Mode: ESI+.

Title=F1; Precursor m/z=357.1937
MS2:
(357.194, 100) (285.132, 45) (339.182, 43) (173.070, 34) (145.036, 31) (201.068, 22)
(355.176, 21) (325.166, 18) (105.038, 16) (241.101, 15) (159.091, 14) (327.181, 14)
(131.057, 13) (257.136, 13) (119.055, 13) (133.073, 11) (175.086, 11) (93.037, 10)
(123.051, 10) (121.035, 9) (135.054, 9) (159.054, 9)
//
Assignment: Probably not a sample metabolite as such: iron adduct ion, FeC15H36NO3Na+. A better scan would help confirm this. Observed at 4.3 min.

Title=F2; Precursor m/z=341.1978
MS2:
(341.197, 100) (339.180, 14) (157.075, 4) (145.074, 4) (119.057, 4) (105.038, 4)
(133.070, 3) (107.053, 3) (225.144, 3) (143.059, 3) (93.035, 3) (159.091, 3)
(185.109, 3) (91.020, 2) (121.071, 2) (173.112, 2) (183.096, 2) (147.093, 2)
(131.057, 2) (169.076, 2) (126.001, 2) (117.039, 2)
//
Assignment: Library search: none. No confident formula. Observed at 4.3 min.

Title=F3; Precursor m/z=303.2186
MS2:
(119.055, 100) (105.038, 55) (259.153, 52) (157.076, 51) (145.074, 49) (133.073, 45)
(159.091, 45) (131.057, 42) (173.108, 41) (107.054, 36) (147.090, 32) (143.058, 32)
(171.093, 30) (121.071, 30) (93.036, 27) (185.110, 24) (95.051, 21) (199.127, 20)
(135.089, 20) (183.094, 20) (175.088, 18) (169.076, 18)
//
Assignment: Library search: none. No confident formula. Low-mass fragments fit 157.076 C10H9N2+. Observed at 4.3 min.

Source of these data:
Species: Sarcophyton glaucum
Acquired on: maXis
Preparation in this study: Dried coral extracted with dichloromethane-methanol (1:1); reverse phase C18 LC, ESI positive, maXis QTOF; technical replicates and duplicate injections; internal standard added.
Extract: dichloromethane-methanol (1:1)
Material: soft coral crude extract
Latitude and longitude as deposited: 7.83 N, 134.52 E
Method: C18 reverse phase, ESI positive, maXis
Strain: S. glaucum clade F
Study: Sarcophyton coral samples from Palau
Keywords: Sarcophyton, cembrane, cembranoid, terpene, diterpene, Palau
